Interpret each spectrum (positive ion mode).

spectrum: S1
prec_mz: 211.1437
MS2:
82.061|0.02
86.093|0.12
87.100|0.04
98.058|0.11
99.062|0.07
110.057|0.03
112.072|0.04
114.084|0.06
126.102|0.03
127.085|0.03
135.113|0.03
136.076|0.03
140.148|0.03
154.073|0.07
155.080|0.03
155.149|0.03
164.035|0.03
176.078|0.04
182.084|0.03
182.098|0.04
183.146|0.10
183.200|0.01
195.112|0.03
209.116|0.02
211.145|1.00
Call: The ion is C11H19N2O2+. A better scan would help confirm this. Elutes at 7.5 min.

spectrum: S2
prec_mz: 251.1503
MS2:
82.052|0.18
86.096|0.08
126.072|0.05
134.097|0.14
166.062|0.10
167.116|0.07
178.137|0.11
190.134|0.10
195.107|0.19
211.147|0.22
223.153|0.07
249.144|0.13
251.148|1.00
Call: Best ion formula, uncertain: C12H19N4O2+. A better scan would help confirm this. Elutes at 7.6 min.

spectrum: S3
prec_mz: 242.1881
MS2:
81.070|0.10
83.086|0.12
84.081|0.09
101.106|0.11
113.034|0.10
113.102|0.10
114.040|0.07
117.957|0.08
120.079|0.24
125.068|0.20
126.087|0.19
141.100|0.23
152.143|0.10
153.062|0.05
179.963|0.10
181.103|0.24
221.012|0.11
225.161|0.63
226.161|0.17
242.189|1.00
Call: Mass differences fit NH3 to 225.161. Small ions: 152.143 C10H18N+, 84.081 C5H10N+, 83.086 C6H11+, 81.070 C6H9+. Elutes at 7.6 min.

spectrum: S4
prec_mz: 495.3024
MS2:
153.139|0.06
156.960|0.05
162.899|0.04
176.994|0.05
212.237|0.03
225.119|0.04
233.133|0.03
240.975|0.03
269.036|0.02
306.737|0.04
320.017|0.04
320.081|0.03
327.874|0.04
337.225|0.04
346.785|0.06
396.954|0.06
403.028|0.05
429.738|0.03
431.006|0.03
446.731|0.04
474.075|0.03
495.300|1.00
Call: The ion is C29H45NaO3P+. Another ion of the same compound would help confirm this. Elutes at 7.6 min.

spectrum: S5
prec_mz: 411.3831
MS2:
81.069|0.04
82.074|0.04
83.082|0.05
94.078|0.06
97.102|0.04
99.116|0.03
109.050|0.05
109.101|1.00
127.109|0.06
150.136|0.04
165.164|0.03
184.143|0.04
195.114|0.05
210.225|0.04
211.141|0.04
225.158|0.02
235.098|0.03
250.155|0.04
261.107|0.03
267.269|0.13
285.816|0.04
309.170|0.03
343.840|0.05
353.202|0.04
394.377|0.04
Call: Best ion formula, uncertain: C26H51O3+. Elutes at 7.7 min.
Chance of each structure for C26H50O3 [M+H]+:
- 0.14 4-(oxolan-2-yl)butan-2-yl octadecanoate, CCCCCCCCCCCCCCCCCC(=O)OC(C)CCC1CCCO1
- 0.86 other
Peaks:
- 267.269: C18H35O+
- 109.101: C8H13+
- 81.069: C6H9+

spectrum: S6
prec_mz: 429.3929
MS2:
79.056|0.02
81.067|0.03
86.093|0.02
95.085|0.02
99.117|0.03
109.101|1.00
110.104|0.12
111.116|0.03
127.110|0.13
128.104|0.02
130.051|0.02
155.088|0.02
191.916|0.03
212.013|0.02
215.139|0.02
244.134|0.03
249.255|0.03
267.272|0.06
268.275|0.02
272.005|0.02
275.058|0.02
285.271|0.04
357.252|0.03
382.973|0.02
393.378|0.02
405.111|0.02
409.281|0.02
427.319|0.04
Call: Best ion formula, uncertain: C26H53O4+. Another ion of the same compound would help confirm this. Elutes at 7.7 min.
Peaks:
- 127.110: C8H15O+
- 109.101: C8H13+

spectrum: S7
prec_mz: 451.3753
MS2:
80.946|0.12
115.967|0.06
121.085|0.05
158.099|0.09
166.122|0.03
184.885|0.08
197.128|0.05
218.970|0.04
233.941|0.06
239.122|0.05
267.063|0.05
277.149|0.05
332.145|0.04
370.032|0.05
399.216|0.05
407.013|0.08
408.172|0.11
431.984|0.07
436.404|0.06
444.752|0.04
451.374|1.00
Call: Best ion formula, uncertain: C26H52NaO4+. Another ion of the same compound would help confirm this. Elutes at 7.7 min.

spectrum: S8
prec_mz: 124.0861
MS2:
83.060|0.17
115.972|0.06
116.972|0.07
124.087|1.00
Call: Best ion formula, uncertain: C6H10N3+. Elutes at 7.7 min.
Peaks:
- 124.087: precursor
- 83.060: C4H7N2+ loss of C2H3N

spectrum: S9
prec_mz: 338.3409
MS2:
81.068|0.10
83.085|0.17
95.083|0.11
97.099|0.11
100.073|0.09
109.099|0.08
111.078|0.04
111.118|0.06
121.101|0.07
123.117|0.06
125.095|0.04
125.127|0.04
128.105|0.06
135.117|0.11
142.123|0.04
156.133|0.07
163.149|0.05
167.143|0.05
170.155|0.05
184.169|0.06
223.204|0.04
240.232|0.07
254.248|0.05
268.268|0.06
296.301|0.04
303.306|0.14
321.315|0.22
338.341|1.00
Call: Probably FA 22:1 amide, C22H43NO, as [M+H]+. Elutes at 7.7 min.
Peaks:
- 338.341: precursor
- 321.315: C22H41O+ loss of NH3
- 303.306: C22H39+ loss of H2O + NH3
- 254.248: C16H32NO+ loss of C6H12
- 240.232: C15H30NO+ loss of C7H14
- 223.204: C15H27O+
- 184.169: C11H22NO+
- 170.155: C10H20NO+
- 167.143: C11H19O+
- 163.149: C12H19+
- 142.123: C8H16NO+
- 135.117: C10H15+
- 128.105: C7H14NO+
- 125.095: C8H13O+
- 123.117: C9H15+
- 121.101: C9H13+
- 111.118: C8H15+
- 109.099: C8H13+
- 100.073: C5H10NO+
- 83.085: C6H11+
- 81.068: C6H9+

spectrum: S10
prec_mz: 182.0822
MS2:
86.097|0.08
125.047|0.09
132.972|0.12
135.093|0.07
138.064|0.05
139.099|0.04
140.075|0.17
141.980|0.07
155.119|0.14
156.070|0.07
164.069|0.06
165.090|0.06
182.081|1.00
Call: Best ion formula, uncertain: C9H12NO3+. A better scan would help confirm this. Elutes at 7.9 min.

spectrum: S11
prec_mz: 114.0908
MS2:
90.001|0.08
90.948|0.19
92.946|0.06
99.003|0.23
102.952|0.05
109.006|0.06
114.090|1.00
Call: Best ion formula, uncertain: C6H12NO+. A better scan would help confirm this. Elutes at 8.1 min.

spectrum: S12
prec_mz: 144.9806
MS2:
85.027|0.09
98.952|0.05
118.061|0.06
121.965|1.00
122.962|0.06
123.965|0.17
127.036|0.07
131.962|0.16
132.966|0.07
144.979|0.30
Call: Reads as inorganic or metal-containing ion. Elutes at 8.3 min.

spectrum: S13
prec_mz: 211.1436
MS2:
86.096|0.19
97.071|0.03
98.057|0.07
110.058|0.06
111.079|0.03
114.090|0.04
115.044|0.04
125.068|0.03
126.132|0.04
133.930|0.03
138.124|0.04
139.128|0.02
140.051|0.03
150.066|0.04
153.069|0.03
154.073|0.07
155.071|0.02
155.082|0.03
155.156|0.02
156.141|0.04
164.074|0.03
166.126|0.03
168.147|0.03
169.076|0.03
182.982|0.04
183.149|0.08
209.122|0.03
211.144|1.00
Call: Tentatively Cyclo(proline-leucine), CC(C)CC1NC(=O)C2CCCN2C1=O or a related isomer (C11H18N2O2, [M+H]+). Elutes at 8.3 min.

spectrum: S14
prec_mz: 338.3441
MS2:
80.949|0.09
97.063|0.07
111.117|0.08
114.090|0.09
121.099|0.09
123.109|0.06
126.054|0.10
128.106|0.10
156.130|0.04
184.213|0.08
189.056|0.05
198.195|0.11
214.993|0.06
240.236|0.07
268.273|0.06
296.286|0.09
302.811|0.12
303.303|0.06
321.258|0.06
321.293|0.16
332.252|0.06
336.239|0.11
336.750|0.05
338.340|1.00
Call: Best ion formula, uncertain: C22H44NO+. A better scan would help confirm this. Elutes at 8.3 min.

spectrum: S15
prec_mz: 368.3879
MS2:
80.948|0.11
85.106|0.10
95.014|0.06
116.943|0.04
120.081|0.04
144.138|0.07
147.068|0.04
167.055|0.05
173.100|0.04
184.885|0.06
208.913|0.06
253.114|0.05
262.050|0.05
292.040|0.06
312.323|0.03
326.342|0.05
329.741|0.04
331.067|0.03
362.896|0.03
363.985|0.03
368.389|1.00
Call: Mass differences fit C3H6 to 326.342, C4H8 to 312.323. Small ions: 120.081 C8H10N+. Elutes at 8.3 min.

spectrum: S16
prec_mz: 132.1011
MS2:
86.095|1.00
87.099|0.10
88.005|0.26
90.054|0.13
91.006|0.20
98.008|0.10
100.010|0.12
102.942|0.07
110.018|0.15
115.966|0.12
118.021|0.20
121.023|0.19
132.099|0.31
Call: The ion is C6H14NO2+. A better scan would help confirm this. Elutes at 8.3 min.

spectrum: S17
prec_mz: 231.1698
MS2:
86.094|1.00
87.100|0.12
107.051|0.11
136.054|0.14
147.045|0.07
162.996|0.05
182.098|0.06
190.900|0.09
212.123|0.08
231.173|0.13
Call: The ion is C11H23N2O3+. A better scan would help confirm this. Much of the strong signal is not assigned to this ion. Elutes at 8.4 min.

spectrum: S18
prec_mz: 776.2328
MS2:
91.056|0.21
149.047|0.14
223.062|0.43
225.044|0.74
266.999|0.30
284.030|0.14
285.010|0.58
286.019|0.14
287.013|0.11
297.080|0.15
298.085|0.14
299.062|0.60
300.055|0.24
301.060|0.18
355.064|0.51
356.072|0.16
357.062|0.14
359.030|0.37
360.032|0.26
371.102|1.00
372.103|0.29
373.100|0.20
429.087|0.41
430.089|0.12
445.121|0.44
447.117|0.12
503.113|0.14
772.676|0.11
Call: Reads as siloxane background ion. A better scan would help confirm this. Elutes at 8.4 min.

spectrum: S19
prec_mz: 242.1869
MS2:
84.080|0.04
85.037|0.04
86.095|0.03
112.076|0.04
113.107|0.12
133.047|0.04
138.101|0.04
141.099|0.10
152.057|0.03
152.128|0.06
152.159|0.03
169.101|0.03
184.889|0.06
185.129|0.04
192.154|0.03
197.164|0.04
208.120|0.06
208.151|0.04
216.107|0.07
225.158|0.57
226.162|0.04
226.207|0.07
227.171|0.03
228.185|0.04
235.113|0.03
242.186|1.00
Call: Likely formula C12H23N3O2 ([M+H]+, ion C12H24N3O2+). A better scan would help confirm this. Elutes at 8.4 min.
Chance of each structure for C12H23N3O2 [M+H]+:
- 0.15 3-(4-aminobutyl)-6-(2-methylpropyl)piperazine-2,5-dione, CC(C)CC1NC(=O)C(CCCCN)NC1=O
- 0.85 other
Peaks:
- 242.186: precursor
- 225.158: C12H21N2O2+ loss of NH3
- 197.164: C11H21N2O+ loss of CH3NO
- 185.129: C9H17N2O2+ loss of C3H7N
- 138.101: C7H12N3+
- 113.107: C6H13N2+
- 112.076: C6H10NO+
- 86.095: C5H12N+
- 84.080: C5H10N+

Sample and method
Sample origin: Escherichia coli
Instrument: maXis 4G
Material: culture supernatant
Extract: solid-phase extraction, methanol eluate
Medium: tryptic soy broth
Dataset: AMG Bloom Attack
Keywords: bacteria, cultures, bloom
MassIVE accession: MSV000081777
